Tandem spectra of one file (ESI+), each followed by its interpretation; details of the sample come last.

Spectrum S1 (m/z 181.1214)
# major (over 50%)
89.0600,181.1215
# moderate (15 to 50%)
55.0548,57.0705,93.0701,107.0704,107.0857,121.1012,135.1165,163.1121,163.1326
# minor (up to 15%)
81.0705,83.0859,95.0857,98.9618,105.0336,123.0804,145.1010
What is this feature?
Ion C11H17O2+, likely [M+H]+ of C11H16O2; structure open. (p = 0.80). tR 8.8 min.
Assigned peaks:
55.0548 C4H7+
57.0705 C4H9+
81.0705 C6H9+
83.0859 C6H11+ (loss of C5H6O2)
93.0701 C7H9+ (loss of C4H8O2)
95.0857 C7H11+ (loss of C4H6O2)
107.0857 C8H11+ (loss of C3H6O2)
121.1012 C9H13+ (loss of C2H4O2)
123.0804 C8H11O+ (loss of C3H6O)
135.1165 C10H15+ (loss of CH2O2)
145.1010 C11H13+ (loss of 2 H2O)
163.1121 C11H15O+ (loss of H2O)
181.1215 precursor
Candidates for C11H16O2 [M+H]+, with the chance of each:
5% Dihydroactinidiolide, CC1(C)CCCC2(C)OC(=O)C=C12
5% CC1=C(C)C2(C)CC(=O)OC2(C)C1
90% none of these

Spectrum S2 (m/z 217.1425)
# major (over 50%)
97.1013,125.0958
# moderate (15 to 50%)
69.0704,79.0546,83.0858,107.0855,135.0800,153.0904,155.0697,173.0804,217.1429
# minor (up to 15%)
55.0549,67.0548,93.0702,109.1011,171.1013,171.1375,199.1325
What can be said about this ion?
Tentatively azelaic acid monoethyl ester, CCOC(=O)CCCCCCCC(=O)O (C11H20O4, [M+H]+). (p = 0.53). tR 8.7 min.
Assigned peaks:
55.0549 C4H7+
67.0548 C5H7+
69.0704 C5H9+
79.0546 C6H7+
83.0858 C6H11+
93.0702 C7H9+
97.1013 C7H13+
107.0855 C8H11+
109.1011 C8H13+
125.0958 C8H13O+ (loss of C3H8O3)
135.0800 C9H11O+ (loss of C2H10O3)
153.0904 C9H13O2+ (loss of C2H8O2)
155.0697 C8H11O3+ (loss of C3H10O)
171.1013 C9H15O3+ (loss of C2H6O)
171.1375 C10H19O2+ (loss of CH2O2)
173.0804 C8H13O4+ (loss of C3H8)
199.1325 C11H19O3+ (loss of H2O)
217.1429 precursor
Candidates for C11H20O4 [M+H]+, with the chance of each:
53% azelaic acid monoethyl ester, CCOC(=O)CCCCCCCC(=O)O
3% Undecanedioic acid, O=C(O)CCCCCCCCCC(=O)O
44% none of these

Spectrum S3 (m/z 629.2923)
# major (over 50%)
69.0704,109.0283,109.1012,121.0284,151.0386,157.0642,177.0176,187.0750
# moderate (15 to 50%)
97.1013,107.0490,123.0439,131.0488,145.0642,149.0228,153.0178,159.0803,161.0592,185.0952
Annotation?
Tentative composition C34H45O11+. (p = 0.63). tR 8.8 min.
Assigned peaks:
69.0704 C5H9+
97.1013 C7H13+
107.0490 C7H7O+
109.0283 C6H5O2+
109.1012 C8H13+
121.0284 C7H5O2+
123.0439 C7H7O2+
131.0488 C9H7O+
145.0642 C10H9O+
149.0228 C8H5O3+
151.0386 C8H7O3+
153.0178 C7H5O4+
157.0642 C11H9O+
159.0803 C11H11O+
161.0592 C10H9O2+
177.0176 C9H5O4+
185.0952 C13H13O+
187.0750 C12H11O2+

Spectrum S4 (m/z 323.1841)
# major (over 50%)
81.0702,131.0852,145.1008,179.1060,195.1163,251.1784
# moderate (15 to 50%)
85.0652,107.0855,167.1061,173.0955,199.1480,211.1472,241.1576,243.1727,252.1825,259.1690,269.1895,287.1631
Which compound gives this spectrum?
Ion C18H27O5+, likely [M+H]+ of C18H26O5; structure open. (p = 0.74). tR 8.7 min.
Assigned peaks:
81.0702 C6H9+
85.0652 C5H9O+
107.0855 C8H11+
131.0852 C10H11+
145.1008 C11H13+
167.1061 C10H15O2+
173.0955 C12H13O+
179.1060 C11H15O2+
195.1163 C15H15+
199.1480 C15H19+
211.1472 C16H19+
241.1576 C17H21O+ (loss of CH6O4)
259.1690 C17H23O2+ (loss of CH2O2 + H2O)
287.1631 C18H23O3+ (loss of 2 H2O)

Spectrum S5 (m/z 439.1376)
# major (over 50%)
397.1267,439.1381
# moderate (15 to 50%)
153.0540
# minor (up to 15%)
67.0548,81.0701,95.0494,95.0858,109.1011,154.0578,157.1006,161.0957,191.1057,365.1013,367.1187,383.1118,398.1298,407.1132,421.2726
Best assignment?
Tentatively Kotanin, COc1cc(C)c2c(OC)cc(=O)oc2c1-c1c(OC)cc(C)c2c(OC)cc(=O)oc12 (C24H22O8, [M+H]+). (p = 0.70). tR 8.9 min.
Assigned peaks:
67.0548 C5H7+
95.0858 C7H11+
153.0540 C8H9O3+
157.1006 C12H13+
161.0957 C11H13O+
365.1013 C21H17O6+ (loss of C3H6O2)
383.1118 C21H19O7+ (loss of C3H4O)
397.1267 C22H21O7+ (loss of C2H2O)
407.1132 C23H19O7+ (loss of CH4O)
439.1381 precursor
Candidates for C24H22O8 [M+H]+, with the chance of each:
70% Kotanin, COc1cc(C)c2c(OC)cc(=O)oc2c1-c1c(OC)cc(C)c2c(OC)cc(=O)oc12
30% none of these

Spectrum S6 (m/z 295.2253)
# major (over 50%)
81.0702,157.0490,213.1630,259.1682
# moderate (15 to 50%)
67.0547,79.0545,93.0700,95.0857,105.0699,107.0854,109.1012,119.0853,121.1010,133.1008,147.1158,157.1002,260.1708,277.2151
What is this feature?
Tentative composition C18H31O3+. (p = 0.80). tR 8.8 min.
Assigned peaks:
67.0547 C5H7+
79.0545 C6H7+
81.0702 C6H9+
93.0700 C7H9+
95.0857 C7H11+
105.0699 C8H9+
107.0854 C8H11+
109.1012 C8H13+
119.0853 C9H11+
121.1010 C9H13+
133.1008 C10H13+
147.1158 C11H15+
157.1002 C12H13+
213.1630 C16H21+ (loss of C2H10O3)
277.2151 C18H29O2+ (loss of H2O)

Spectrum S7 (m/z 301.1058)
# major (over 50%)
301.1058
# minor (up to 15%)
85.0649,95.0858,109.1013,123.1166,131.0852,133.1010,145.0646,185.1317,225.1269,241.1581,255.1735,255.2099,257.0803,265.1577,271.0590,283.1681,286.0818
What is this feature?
Ion C17H17O5+, likely [M+H]+ of C17H16O5; structure open. tR 8.7 min.

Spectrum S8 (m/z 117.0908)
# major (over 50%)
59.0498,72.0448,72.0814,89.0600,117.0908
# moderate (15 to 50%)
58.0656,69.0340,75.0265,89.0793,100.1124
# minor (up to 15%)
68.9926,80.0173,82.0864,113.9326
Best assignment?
Tentative composition C6H13O2+. Much of the strong signal is not assigned to this ion. tR 9.0 min.

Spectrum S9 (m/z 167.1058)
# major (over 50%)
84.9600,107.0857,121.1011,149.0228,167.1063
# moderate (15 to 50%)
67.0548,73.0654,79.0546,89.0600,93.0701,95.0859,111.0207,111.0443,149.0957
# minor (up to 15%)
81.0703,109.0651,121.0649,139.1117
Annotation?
Ion C10H15O2+, likely [M+H]+ of C10H14O2; structure open. (p = 0.78). tR 8.9 min.
Assigned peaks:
67.0548 C5H7+
73.0654 C4H9O+ (loss of C6H6O)
79.0546 C6H7+ (loss of C4H8O2)
81.0703 C6H9+ (loss of C4H6O2)
93.0701 C7H9+ (loss of C3H6O2)
95.0859 C7H11+ (loss of C3H4O2)
107.0857 C8H11+ (loss of C2H4O2)
109.0651 C7H9O+ (loss of C3H6O)
111.0443 C6H7O2+ (loss of C4H8)
121.0649 C8H9O+ (loss of C2H6O)
121.1011 C9H13+ (loss of CH2O2)
139.1117 C9H15O+ (loss of CO)
149.0957 C10H13O+ (loss of H2O)
167.1063 precursor
Candidates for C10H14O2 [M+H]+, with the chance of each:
35% C=C(C)C1CC(=O)C2(C)OC2C1
11% Nepetalactone, CC1=COC(=O)C2C(C)CCC12
7% Wine lactone, CC1=CC2OC(=O)C(C)C2CC1
47% none of these

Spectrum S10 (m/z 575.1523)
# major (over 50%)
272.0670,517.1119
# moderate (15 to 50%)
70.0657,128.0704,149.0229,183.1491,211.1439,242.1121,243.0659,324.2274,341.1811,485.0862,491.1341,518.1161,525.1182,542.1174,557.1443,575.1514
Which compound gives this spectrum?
Neutral losses: H2O to 557.1443. Small ions: 128.0704 C6H10NO2+, 70.0657 C4H8N+. Commonly read as 70.0657 (proline immonium), though other structures fit. Formula: undetermined. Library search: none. tR 9.0 min.

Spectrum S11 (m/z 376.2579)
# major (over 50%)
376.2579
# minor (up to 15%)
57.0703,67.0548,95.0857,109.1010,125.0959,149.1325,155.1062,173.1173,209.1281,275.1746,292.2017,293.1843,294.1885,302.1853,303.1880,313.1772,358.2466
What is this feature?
[M+H]+ of C21H33N3O3, probably CC(C)(C)C(=O)Nc1cc(NC(=O)C(C)(C)C)cc(NC(=O)C(C)(C)C)c1. (p = 0.75). tR 9.0 min.
Assigned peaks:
57.0703 C4H9+ from *C(C)(C)C
95.0857 C7H11+
109.1010 C8H13+
125.0959 C8H13O+
149.1325 C11H17+
155.1062 C9H15O2+
173.1173 C9H17O3+
209.1281 C11H17N2O2+
275.1746 C16H23N2O2+ from *c1cc(NC(=O)C(C)(C)C)cc(NC(=O)C(C)(C)C)c1
292.2017 C16H26N3O2+ from *Nc1cc(NC(=O)C(C)(C)C)cc(NC(=O)C(C)(C)C)c1
293.1843 C16H25N2O3+ (loss of C5H9N)
302.1853 C17H24N3O2+ (loss of C4H10O)
376.2579 precursor
Candidates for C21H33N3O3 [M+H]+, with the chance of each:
75% CC(C)(C)C(=O)Nc1cc(NC(=O)C(C)(C)C)cc(NC(=O)C(C)(C)C)c1
25% none of these

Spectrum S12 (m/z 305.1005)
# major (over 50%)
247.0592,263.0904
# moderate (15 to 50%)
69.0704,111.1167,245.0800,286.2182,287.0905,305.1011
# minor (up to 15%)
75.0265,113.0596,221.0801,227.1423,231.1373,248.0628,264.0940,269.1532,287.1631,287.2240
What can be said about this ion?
Tentatively COc1cc(OC)c2c(O)c3c(cc2c1)OC(C)(O)CC3=O (C16H16O6, [M+H]+). (p = 0.51). tR 8.7 min.
Assigned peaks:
69.0704 C5H9+
113.0596 C6H9O2+
221.0801 C12H13O4+ (loss of C4H4O2)
245.0800 C14H13O4+ (loss of C2H4O2)
247.0592 C13H11O5+ (loss of C3H6O)
263.0904 C14H15O5+ (loss of C2H2O)
287.0905 C16H15O5+ (loss of H2O)
305.1011 precursor
Candidates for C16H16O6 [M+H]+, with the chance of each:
51% COc1cc(OC)c2c(O)c3c(cc2c1)OC(C)(O)CC3=O
49% none of these

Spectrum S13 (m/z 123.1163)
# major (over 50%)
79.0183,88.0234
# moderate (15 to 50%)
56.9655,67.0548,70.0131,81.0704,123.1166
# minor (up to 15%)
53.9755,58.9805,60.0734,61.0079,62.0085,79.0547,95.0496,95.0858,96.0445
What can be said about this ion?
Tentative composition C9H15+. Much of the strong signal is not assigned to this ion. tR 8.9 min.

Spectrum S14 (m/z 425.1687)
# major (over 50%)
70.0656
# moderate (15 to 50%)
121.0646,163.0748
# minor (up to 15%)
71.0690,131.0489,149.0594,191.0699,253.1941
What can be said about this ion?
Tentative composition C23H25N2O6+. (p = 0.66). tR 8.8 min.
Assigned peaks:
70.0656 C4H8N+
121.0646 C8H9O+
131.0489 C9H7O+
149.0594 C9H9O2+
163.0748 C10H11O2+
191.0699 C11H11O3+

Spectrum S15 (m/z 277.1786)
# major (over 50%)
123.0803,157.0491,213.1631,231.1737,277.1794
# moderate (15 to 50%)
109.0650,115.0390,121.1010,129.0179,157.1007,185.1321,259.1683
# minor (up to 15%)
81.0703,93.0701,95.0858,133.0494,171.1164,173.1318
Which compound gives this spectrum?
Ion formula C17H25O3+; adduct and structure open. (p = 1.00). tR 8.7 min.
Assigned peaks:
81.0703 C6H9+
93.0701 C7H9+
95.0858 C7H11+
109.0650 C7H9O+
115.0390 C5H7O3+
121.1010 C9H13+
123.0803 C8H11O+
157.1007 C12H13+
171.1164 C13H15+
173.1318 C13H17+
185.1321 C14H17+ (loss of C3H8O3)
213.1631 C16H21+ (loss of CH2O2 + H2O)
231.1737 C16H23O+ (loss of CH2O2)
259.1683 C17H23O2+ (loss of H2O)
277.1794 precursor

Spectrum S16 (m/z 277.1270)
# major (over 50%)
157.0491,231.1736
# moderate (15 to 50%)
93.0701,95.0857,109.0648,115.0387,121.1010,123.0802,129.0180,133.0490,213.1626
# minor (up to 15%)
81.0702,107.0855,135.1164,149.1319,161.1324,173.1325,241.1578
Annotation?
[M+H]+ of C12H20O7, probably Triethyl citrate, CCOC(=O)CC(O)(CC(=O)OCC)C(=O)OCC. (p = 0.78). tR 8.7 min.
Assigned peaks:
81.0702 C6H9+
93.0701 C7H9+
95.0857 C7H11+
107.0855 C8H11+
109.0648 C7H9O+
115.0387 C5H7O3+
121.1010 C9H13+
123.0802 C8H11O+
129.0180 C5H5O4+
133.0490 C5H9O4+
135.1164 C10H15+
157.0491 C7H9O4+
Candidates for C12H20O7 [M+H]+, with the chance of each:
78% Triethyl citrate, CCOC(=O)CC(O)(CC(=O)OCC)C(=O)OCC
3% CCOC(=O)CC(O)(CC(=O)OCC(C)C)C(=O)O
19% none of these

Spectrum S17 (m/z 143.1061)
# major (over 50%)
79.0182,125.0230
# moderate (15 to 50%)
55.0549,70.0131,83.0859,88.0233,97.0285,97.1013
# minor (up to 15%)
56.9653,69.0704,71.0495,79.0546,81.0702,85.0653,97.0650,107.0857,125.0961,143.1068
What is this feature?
Ion C8H15O2+, likely [M+H]+ of C8H14O2; structure open. Much of the strong signal is not assigned to this ion. tR 8.7 min.

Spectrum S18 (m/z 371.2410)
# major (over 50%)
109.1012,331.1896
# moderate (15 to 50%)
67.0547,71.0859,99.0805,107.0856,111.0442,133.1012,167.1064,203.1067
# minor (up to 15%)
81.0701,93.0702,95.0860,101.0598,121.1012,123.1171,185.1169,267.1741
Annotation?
Tentative composition C20H35O6+. (p = 0.61). tR 8.9 min.
Assigned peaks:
67.0547 C5H7+
71.0859 C5H11+
81.0701 C6H9+
93.0702 C7H9+
95.0860 C7H11+
99.0805 C6H11O+
101.0598 C5H9O2+
107.0856 C8H11+
109.1012 C8H13+
111.0442 C6H7O2+
121.1012 C9H13+
123.1171 C9H15+
133.1012 C10H13+
167.1064 C10H15O2+
185.1169 C10H17O3+
203.1067 C13H15O2+
267.1741 C19H23O+

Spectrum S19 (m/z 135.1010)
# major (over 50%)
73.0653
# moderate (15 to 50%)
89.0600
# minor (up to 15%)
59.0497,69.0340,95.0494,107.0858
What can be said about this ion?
[M+H]+ of C6H14O3, probably 2-(2-Ethoxyethoxy)ethanol, CCOCCOCCO. (p = 0.80). tR 8.9 min.
Assigned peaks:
59.0497 C3H7O+ (loss of C3H8O2)
73.0653 C4H9O+ from *CCOCC
89.0600 C4H9O2+ (loss of C2H6O)
Candidates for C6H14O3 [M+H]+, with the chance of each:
80% 2-(2-Ethoxyethoxy)ethanol, CCOCCOCCO
20% none of these

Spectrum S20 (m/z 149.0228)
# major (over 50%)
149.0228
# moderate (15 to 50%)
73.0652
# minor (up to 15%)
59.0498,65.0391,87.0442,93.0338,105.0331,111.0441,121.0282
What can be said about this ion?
Ion formula C8H5O3+; adduct and structure open. tR 8.8 min.

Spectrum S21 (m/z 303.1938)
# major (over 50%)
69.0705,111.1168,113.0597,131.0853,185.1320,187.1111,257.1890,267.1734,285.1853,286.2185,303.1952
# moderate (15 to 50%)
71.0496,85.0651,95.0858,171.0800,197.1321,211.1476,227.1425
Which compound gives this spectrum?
Ion C19H27O3+, likely [M+H]+ of C19H26O3; structure open. (p = 0.83). tR 8.7 min.
Assigned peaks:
69.0705 C5H9+
71.0496 C4H7O+
85.0651 C5H9O+
95.0858 C7H11+
111.1168 C8H15+
113.0597 C6H9O2+
131.0853 C10H11+
171.0800 C12H11O+
185.1320 C14H17+
187.1111 C13H15O+
197.1321 C15H17+
211.1476 C16H19+ (loss of C3H8O3)
227.1425 C16H19O+ (loss of C3H8O2)
257.1890 C18H25O+ (loss of CH2O2)
267.1734 C19H23O+ (loss of 2 H2O)
285.1853 C19H25O2+ (loss of H2O)
303.1952 precursor

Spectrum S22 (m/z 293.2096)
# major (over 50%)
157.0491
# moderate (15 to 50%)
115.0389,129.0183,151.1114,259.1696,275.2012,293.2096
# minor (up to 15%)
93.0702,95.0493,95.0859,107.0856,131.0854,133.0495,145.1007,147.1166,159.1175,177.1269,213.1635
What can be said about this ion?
Tentative composition C18H29O3+. (p = 0.78). tR 8.9 min.
Assigned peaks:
93.0702 C7H9+
95.0493 C6H7O+
95.0859 C7H11+
107.0856 C8H11+
115.0389 C5H7O3+
131.0854 C10H11+
145.1007 C11H13+
147.1166 C11H15+
151.1114 C10H15O+
159.1175 C12H15+
177.1269 C12H17O+
213.1635 C16H21+ (loss of C2H8O3)
259.1696 C17H23O2+ (loss of CH6O)
275.2012 C18H27O2+ (loss of H2O)
293.2096 precursor

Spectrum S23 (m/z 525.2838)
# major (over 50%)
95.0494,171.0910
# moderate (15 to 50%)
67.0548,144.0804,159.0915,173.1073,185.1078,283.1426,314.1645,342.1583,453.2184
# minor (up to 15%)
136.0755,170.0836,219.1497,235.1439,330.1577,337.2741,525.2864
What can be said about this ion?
Tentative composition C32H37N4O3+. (p = 0.72). tR 8.8 min.
Assigned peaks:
67.0548 C5H7+
95.0494 C6H7O+
136.0755 C8H10NO+
144.0804 C10H10N+
159.0915 C10H11N2+
170.0836 C11H10N2+•
171.0910 C11H11N2+
173.1073 C11H13N2+
185.1078 C12H13N2+
219.1497 C13H19N2O+
235.1439 C13H19N2O2+
283.1426 C17H19N2O2+
314.1645 C21H20N3+
342.1583 C22H20N3O+
453.2184 C29H29N2O3+ (loss of C3H8N2)
525.2864 precursor

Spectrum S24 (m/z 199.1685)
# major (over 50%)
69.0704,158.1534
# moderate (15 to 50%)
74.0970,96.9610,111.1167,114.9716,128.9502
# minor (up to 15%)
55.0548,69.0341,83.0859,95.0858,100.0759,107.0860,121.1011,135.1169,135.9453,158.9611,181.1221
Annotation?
Ion C12H23O2+, likely [M+H]+ of C12H22O2; structure open. tR 8.8 min.

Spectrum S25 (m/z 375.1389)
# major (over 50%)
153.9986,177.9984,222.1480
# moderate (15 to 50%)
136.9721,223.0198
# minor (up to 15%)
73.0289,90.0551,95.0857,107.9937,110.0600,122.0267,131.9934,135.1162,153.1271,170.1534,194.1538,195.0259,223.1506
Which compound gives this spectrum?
Ranked ion formulas (unconfirmed): C16H27N2O4S2+ 0.52; C15H23N2O9+ 0.28. If right, neutral C16H26N2O4S2, [M+H]+. Under C16H27N2O4S2+: assigned ions: 223.0198 C6H11N2O3S2+, 222.1480 C13H20NO2+, 194.1538 C12H20NO+, 177.9984 C5H8NO2S2+, 170.1534 C10H20NO+, 153.9986 C3H8NO2S2+, 153.1271 C10H17O+, 136.9721 C3H5O2S2+, 135.1162 C10H15+, 131.9934 C4H6NS2+, 122.0267 C3H8NO2S+, 110.0600 C6H8NO+, 107.9937 C2H6NS2+, 95.0857 C7H11+, 90.0551 C3H8NO2+, 73.0289 C3H5O2+. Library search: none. tR 8.7 min.

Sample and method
The study covers: Bacteria, Fungi
Mass spectrometer: Q Exactive Plus
Run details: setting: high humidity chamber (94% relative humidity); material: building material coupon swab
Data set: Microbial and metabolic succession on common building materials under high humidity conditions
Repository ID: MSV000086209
